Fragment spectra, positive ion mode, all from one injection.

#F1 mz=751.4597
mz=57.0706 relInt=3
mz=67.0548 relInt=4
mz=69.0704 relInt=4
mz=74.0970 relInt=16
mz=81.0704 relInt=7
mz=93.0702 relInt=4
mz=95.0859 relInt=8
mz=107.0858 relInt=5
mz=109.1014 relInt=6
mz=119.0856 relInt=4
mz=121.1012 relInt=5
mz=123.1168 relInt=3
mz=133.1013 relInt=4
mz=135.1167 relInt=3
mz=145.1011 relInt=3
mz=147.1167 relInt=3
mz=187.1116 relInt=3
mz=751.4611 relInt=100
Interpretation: Fragments with one fitting formula: 119.0856 C9H11+, 109.1014 C8H13+, 107.0858 C8H11+, 95.0859 C7H11+, 93.0702 C7H9+, 81.0704 C6H9+, 74.0970 C4H12N+, 69.0704 C5H9+. No confident formula. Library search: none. Eluted at 590 s.

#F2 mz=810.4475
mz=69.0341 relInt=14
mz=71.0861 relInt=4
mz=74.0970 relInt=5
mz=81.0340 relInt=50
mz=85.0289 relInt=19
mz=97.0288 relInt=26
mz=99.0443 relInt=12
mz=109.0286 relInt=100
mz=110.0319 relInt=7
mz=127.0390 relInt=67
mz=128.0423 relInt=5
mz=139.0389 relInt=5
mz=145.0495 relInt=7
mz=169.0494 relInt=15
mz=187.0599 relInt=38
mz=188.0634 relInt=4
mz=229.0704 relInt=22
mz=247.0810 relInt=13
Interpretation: Ion C38H68NO17+, likely [M+NH4]+ of C38H64O17; structure open. Eluted at 590 s.
Annotated peaks: 247.0810: C10H15O7+ | 229.0704: C10H13O6+ | 187.0599: C8H11O5+ | 169.0494: C8H9O4+ | 145.0495: C6H9O4+ | 139.0389: C7H7O3+ | 127.0390: C6H7O3+ | 109.0286: C6H5O2+ | 99.0443: C5H7O2+ | 97.0288: C5H5O2+ | 85.0289: C4H5O2+ | 81.0340: C5H5O+ | 69.0341: C4H5O+

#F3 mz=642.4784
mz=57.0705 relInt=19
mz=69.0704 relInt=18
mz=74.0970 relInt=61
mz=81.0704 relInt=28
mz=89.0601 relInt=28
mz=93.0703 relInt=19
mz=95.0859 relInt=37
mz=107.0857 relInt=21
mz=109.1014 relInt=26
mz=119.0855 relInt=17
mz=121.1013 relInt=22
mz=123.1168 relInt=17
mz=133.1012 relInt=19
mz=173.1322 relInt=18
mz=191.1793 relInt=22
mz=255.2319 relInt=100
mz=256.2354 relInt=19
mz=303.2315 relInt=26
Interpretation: Ion formula probably C32H68NO11+. The call may need more than this one scan. Eluted at 593 s.
Annotated peaks: 303.2315: C20H31O2+ | 255.2319: C16H31O2+ | 191.1793: C14H23+ | 119.0855: C9H11+ | 109.1014: C8H13+ | 107.0857: C8H11+ | 95.0859: C7H11+ | 93.0703: C7H9+ | 89.0601: C4H9O2+ | 81.0704: C6H9+ | 69.0704: C5H9+ | 57.0705: C4H9+

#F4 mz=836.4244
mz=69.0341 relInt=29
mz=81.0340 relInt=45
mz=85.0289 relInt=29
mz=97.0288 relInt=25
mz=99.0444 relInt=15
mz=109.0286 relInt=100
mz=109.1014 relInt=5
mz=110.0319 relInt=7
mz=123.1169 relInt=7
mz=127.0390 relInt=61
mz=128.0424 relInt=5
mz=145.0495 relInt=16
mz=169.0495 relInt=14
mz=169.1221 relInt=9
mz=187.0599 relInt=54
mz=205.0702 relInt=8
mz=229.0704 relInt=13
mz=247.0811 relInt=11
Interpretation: Fragments with one fitting formula: 169.1221 C10H17O2+, 169.0495 C8H9O4+, 145.0495 C6H9O4+, 127.0390 C6H7O3+, 109.0286 C6H5O2+, 99.0444 C5H7O2+, 97.0288 C5H5O2+, 85.0289 C4H5O2+, 81.0340 C5H5O+. No confident formula. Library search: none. Eluted at 593 s.

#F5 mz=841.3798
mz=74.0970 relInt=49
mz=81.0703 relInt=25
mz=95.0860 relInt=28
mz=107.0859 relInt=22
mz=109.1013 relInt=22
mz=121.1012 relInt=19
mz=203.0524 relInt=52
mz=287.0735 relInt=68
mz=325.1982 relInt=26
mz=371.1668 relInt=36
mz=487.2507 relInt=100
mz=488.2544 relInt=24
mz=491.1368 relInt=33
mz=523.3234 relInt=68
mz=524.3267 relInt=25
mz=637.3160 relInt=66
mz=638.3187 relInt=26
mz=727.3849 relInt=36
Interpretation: Fragments with one fitting formula: 109.1013 C8H13+, 107.0859 C8H11+, 95.0860 C7H11+, 81.0703 C6H9+, 74.0970 C4H12N+. No confident formula. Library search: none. Eluted at 593 s.

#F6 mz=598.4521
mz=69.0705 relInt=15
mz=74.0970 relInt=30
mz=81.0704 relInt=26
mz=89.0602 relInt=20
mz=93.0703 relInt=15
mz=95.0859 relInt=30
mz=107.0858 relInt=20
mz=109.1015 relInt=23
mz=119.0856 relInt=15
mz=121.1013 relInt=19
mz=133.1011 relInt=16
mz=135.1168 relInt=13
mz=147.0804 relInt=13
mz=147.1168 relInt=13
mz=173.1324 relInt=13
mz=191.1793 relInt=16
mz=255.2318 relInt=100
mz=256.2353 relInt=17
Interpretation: Ion formula probably C30H64NO10+. The call may need more than this one scan. Eluted at 594 s.
Annotated peaks: 255.2318: C16H31O2+ | 191.1793: C14H23+ | 119.0856: C9H11+ | 109.1015: C8H13+ | 107.0858: C8H11+ | 95.0859: C7H11+ | 93.0703: C7H9+ | 89.0602: C4H9O2+ | 81.0704: C6H9+ | 69.0705: C5H9+

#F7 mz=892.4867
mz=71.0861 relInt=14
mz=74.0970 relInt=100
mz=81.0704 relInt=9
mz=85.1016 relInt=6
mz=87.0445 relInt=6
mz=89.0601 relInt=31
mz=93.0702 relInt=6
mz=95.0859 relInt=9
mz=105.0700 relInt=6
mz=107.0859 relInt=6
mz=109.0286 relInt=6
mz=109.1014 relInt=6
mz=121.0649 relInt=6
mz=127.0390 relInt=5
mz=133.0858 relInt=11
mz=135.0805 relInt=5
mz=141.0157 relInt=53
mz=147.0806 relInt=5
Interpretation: Fragments with one fitting formula: 135.0805 C9H11O+, 127.0390 C6H7O3+, 121.0649 C8H9O+, 109.1014 C8H13+, 109.0286 C6H5O2+, 107.0859 C8H11+, 105.0700 C8H9+, 95.0859 C7H11+, 93.0702 C7H9+, 89.0601 C4H9O2+, 87.0445 C4H7O2+, 85.1016 C6H13+, 81.0704 C6H9+, 74.0970 C4H12N+, 71.0861 C5H11+. Possible markers: 89.0601 (polyethylene glycol unit). No confident formula. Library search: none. Eluted at 597 s.

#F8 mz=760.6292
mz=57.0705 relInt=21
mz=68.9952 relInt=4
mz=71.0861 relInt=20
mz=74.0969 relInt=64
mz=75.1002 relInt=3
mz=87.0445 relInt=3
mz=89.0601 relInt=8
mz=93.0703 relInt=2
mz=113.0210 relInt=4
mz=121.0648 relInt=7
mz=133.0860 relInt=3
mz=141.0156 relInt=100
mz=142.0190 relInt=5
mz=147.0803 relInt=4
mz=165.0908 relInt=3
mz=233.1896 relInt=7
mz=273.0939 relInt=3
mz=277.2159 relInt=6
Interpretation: Fragments with one fitting formula: 121.0648 C8H9O+, 89.0601 C4H9O2+, 74.0969 C4H12N+, 71.0861 C5H11+. No confident formula. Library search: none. Eluted at 597 s.

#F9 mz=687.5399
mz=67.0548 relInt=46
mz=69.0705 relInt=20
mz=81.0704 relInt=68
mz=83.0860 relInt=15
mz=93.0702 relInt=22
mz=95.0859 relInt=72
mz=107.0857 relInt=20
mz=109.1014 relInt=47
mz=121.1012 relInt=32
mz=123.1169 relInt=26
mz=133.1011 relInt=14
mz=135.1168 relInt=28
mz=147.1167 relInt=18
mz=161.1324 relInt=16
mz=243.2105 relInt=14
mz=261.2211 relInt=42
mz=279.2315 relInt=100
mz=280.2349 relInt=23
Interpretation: Ranked ion formulas (unconfirmed): C39H75O9+ 0.84. Top candidate: [M+H]+ of C39H74O9. Assuming C39H75O9+: main product ions: 279.2315 C18H31O2+, 261.2211 C18H29O+, 243.2105 C18H27+, 161.1324 C12H17+, 109.1014 C8H13+, 107.0857 C8H11+, 95.0859 C7H11+, 93.0702 C7H9+, 83.0860 C6H11+, 81.0704 C6H9+, 69.0705 C5H9+, 67.0548 C5H7+. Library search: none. Eluted at 597 s.

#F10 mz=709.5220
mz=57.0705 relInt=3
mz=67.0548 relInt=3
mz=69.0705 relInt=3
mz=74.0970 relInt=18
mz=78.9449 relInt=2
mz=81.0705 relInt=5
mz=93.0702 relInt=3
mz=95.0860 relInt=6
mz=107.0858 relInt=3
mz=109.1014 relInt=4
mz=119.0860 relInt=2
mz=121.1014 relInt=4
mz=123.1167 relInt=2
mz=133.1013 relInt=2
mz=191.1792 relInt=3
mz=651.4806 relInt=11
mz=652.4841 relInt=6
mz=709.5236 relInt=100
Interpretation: Fragments with one fitting formula: 119.0860 C9H11+, 109.1014 C8H13+, 107.0858 C8H11+, 95.0860 C7H11+, 93.0702 C7H9+, 74.0970 C4H12N+. No confident formula. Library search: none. Eluted at 597 s.

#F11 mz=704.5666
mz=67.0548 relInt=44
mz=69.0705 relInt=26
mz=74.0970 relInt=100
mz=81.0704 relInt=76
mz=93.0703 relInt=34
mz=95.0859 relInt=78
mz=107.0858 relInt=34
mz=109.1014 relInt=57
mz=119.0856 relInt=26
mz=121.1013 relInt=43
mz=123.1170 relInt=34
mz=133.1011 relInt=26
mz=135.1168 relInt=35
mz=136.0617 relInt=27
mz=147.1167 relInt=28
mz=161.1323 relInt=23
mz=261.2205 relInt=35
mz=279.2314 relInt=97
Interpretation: Ranked ion formulas (unconfirmed): C39H78NO9+ 0.71. Assuming C39H78NO9+: fragment formulas: 279.2314 C18H31O2+, 161.1323 C12H17+, 119.0856 C9H11+, 109.1014 C8H13+, 107.0858 C8H11+, 95.0859 C7H11+, 93.0703 C7H9+, 81.0704 C6H9+, 74.0970 C4H12N+, 69.0705 C5H9+, 67.0548 C5H7+. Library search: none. Eluted at 598 s.

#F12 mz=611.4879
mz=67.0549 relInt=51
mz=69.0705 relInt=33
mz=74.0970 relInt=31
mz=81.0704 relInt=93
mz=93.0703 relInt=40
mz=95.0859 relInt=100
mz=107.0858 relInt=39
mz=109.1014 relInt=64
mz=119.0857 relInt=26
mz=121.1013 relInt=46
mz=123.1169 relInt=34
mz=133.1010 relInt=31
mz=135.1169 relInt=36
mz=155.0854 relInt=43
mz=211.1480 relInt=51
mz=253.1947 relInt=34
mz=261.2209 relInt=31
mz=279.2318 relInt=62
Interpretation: Ion formula probably C36H67O7+. Eluted at 598 s.
Chance of each structure for C36H68O8 [M+H-H2O]+: CCCCCC=CCC(O)C(O)CCCCCCCC(=O)OC(CCCCCCCC(=O)O)C(O)CCCCCCCCO (in silico): 0.07 | CCCCCC=CCC(O)C(O)CCCCCCCC(=O)OC(CCCCCCCC(=O)O)C(O)CC(O)CCCCCC (in silico): 0.06 | not listed: 0.87
Annotated peaks: 279.2318: C18H31O2+ | 261.2209: C18H29O+ | 253.1947: C19H25+ | 211.1480: C16H19+ | 155.0854: C12H11+ | 119.0857: C9H11+ | 109.1014: C8H13+ | 107.0858: C8H11+ | 95.0859: C7H11+ | 93.0703: C7H9+ | 81.0704: C6H9+ | 69.0705: C5H9+ | 67.0549: C5H7+

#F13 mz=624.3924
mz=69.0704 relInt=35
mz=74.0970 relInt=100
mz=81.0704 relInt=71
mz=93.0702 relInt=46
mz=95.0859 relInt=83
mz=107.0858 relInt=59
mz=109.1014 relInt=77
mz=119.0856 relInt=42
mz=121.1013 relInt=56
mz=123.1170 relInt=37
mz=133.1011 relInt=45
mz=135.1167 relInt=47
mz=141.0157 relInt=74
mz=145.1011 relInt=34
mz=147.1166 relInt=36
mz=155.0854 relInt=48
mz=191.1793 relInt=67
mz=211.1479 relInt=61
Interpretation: Fragments with one fitting formula: 155.0854 C12H11+, 119.0856 C9H11+, 109.1014 C8H13+, 107.0858 C8H11+, 95.0859 C7H11+, 93.0702 C7H9+, 81.0704 C6H9+, 74.0970 C4H12N+, 69.0704 C5H9+. Ranked ion formulas (unconfirmed): C34H58NO7S+ 0.16. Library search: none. Eluted at 599 s.

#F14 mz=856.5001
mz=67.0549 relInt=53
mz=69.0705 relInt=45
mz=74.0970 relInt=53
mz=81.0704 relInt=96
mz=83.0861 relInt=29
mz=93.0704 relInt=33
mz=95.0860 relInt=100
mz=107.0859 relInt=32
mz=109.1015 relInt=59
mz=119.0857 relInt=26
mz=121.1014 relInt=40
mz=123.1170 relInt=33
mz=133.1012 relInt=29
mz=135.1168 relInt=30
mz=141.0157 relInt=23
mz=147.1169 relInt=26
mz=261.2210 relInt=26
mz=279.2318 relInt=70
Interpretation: Fragments with one fitting formula: 119.0857 C9H11+, 109.1015 C8H13+, 107.0859 C8H11+, 95.0860 C7H11+, 93.0704 C7H9+, 83.0861 C6H11+, 81.0704 C6H9+. No confident formula. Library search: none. Eluted at 600 s.

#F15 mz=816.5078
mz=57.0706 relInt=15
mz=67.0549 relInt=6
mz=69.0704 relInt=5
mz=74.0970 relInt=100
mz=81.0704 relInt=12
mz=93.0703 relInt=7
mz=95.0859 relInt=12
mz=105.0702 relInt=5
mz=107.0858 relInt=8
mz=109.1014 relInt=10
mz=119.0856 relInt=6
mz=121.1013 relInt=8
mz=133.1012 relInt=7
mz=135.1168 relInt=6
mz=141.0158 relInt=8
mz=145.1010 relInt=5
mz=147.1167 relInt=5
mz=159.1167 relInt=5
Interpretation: Fragments with one fitting formula: 119.0856 C9H11+, 109.1014 C8H13+, 107.0858 C8H11+, 105.0702 C8H9+, 95.0859 C7H11+, 93.0703 C7H9+, 81.0704 C6H9+, 69.0704 C5H9+. No confident formula. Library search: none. Eluted at 600 s.

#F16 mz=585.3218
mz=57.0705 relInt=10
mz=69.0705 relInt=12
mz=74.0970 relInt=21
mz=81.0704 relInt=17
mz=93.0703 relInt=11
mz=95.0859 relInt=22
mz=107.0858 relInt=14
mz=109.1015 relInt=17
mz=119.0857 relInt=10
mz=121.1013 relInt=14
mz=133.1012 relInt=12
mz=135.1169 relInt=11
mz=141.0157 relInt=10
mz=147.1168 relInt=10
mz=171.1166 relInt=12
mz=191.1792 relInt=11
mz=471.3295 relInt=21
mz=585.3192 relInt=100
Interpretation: Fragments with one fitting formula: 119.0857 C9H11+, 109.1015 C8H13+, 107.0858 C8H11+, 95.0859 C7H11+, 93.0703 C7H9+, 81.0704 C6H9+, 74.0970 C4H12N+. Ranked ion formulas (unconfirmed): C25H49N2O13+ 0.09. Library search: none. Eluted at 600 s.

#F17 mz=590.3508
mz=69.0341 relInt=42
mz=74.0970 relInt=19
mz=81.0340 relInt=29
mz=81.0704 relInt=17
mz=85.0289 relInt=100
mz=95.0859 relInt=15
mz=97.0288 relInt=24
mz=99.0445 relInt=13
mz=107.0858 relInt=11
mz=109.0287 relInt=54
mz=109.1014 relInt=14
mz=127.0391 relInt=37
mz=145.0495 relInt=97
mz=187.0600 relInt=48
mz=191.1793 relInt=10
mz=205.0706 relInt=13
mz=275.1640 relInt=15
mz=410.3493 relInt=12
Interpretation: Fragments with one fitting formula: 145.0495 C6H9O4+, 127.0391 C6H7O3+, 109.1014 C8H13+, 109.0287 C6H5O2+, 107.0858 C8H11+, 99.0445 C5H7O2+, 97.0288 C5H5O2+, 95.0859 C7H11+, 85.0289 C4H5O2+, 81.0704 C6H9+, 81.0340 C5H5O+, 74.0970 C4H12N+. Ranked ion formulas (unconfirmed): C33H52NO6S+ 0.15; C27H53NNaO11+ 0.10. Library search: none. Eluted at 601 s.

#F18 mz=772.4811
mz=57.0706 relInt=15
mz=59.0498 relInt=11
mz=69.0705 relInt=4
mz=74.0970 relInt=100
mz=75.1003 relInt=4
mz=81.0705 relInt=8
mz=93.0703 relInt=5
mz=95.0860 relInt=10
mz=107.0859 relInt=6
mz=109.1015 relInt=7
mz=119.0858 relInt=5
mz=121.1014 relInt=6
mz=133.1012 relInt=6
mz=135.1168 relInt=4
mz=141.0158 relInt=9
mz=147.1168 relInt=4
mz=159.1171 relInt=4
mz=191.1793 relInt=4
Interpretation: Fragments with one fitting formula: 109.1015 C8H13+, 107.0859 C8H11+, 95.0860 C7H11+. No confident formula. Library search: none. Eluted at 602 s.

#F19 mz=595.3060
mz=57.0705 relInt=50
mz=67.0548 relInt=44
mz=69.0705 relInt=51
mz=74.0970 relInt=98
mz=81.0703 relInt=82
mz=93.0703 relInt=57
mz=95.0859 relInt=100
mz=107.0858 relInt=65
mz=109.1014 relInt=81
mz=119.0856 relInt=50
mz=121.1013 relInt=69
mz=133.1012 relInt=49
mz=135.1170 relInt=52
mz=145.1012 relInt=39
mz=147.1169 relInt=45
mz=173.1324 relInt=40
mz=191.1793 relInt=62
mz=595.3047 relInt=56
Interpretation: Fragments with one fitting formula: 119.0856 C9H11+, 109.1014 C8H13+, 107.0858 C8H11+, 95.0859 C7H11+, 93.0703 C7H9+, 81.0703 C6H9+, 74.0970 C4H12N+, 67.0548 C5H7+. Ranked ion formulas (unconfirmed): C39H39N4O2+ 0.12. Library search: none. Eluted at 602 s.

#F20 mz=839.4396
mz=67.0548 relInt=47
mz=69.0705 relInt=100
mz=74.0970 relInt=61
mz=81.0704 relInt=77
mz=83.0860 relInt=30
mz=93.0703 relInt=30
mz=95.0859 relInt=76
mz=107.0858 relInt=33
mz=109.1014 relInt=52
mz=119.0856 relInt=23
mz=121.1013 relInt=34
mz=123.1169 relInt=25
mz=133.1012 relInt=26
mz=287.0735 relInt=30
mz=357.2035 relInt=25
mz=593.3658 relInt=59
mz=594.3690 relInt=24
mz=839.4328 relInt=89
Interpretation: Fragments with one fitting formula: 119.0856 C9H11+, 109.1014 C8H13+, 107.0858 C8H11+, 95.0859 C7H11+, 93.0703 C7H9+, 83.0860 C6H11+, 81.0704 C6H9+, 74.0970 C4H12N+. No confident formula. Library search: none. Eluted at 603 s.

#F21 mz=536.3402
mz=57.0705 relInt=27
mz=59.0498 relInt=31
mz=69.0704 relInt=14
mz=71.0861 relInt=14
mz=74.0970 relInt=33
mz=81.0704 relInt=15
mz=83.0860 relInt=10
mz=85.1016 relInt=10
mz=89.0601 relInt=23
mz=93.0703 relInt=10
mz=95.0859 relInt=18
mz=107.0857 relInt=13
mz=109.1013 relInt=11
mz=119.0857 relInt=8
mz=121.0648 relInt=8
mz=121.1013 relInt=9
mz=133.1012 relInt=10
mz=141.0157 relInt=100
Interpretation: Fragments with one fitting formula: 121.0648 C8H9O+, 119.0857 C9H11+, 109.1013 C8H13+, 107.0857 C8H11+, 95.0859 C7H11+, 93.0703 C7H9+, 89.0601 C4H9O2+, 85.1016 C6H13+, 83.0860 C6H11+, 81.0704 C6H9+, 74.0970 C4H12N+, 71.0861 C5H11+. Possible markers: 89.0601 (polyethylene glycol unit). No confident formula. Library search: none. Eluted at 603 s.

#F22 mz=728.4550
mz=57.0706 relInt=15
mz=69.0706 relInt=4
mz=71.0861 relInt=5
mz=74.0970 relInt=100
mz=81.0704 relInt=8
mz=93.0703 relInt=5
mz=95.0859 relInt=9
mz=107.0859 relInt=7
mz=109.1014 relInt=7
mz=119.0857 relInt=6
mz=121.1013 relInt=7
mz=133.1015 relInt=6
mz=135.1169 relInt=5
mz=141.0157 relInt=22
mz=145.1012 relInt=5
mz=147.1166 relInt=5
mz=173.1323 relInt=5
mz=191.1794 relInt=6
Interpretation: Fragments with one fitting formula: 119.0857 C9H11+, 109.1014 C8H13+, 107.0859 C8H11+, 95.0859 C7H11+, 93.0703 C7H9+, 81.0704 C6H9+, 74.0970 C4H12N+. No confident formula. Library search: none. Eluted at 604 s.

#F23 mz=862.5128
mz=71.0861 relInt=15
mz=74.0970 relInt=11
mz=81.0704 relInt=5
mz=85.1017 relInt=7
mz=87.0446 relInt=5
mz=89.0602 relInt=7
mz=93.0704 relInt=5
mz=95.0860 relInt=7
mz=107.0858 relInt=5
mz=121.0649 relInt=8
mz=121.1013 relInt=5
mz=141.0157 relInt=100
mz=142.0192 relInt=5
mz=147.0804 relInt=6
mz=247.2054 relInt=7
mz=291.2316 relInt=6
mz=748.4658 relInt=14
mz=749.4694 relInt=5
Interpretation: Fragments with one fitting formula: 121.0649 C8H9O+, 107.0858 C8H11+, 95.0860 C7H11+, 93.0704 C7H9+, 89.0602 C4H9O2+, 85.1017 C6H13+, 81.0704 C6H9+. No confident formula. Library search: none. Eluted at 604 s.

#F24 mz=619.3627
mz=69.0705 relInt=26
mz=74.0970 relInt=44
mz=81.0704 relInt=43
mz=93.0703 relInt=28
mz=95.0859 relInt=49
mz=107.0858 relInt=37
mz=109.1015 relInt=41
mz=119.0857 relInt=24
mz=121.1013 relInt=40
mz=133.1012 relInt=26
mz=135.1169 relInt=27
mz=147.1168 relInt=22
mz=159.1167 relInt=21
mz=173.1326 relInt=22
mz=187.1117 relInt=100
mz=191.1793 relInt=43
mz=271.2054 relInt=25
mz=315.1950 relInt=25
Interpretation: Fragments with one fitting formula: 119.0857 C9H11+, 109.1015 C8H13+, 107.0858 C8H11+, 95.0859 C7H11+, 93.0703 C7H9+, 81.0704 C6H9+. No confident formula. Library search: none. Eluted at 605 s.

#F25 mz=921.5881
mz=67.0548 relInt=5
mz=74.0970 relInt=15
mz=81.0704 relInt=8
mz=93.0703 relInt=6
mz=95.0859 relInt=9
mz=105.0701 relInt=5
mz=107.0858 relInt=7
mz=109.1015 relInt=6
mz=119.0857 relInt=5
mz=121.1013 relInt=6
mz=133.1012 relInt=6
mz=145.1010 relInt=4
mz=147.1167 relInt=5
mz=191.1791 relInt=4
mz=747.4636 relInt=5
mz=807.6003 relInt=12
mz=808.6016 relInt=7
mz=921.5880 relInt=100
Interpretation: Fragments with one fitting formula: 119.0857 C9H11+, 109.1015 C8H13+, 107.0858 C8H11+, 105.0701 C8H9+, 95.0859 C7H11+, 93.0703 C7H9+, 81.0704 C6H9+. No confident formula. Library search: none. Eluted at 606 s.

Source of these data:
Source given for the study: environmental samples
Instrument: Q Exactive HF
Preparation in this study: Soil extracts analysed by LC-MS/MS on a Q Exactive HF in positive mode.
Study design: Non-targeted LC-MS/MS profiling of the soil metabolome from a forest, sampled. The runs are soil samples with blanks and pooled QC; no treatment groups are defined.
Setting: forest
Method: positive mode LC-MS/MS, Q Exactive HF
Material: forest soil
Project: Tuebingen Forest Soil Meta-Metabolome
MassIVE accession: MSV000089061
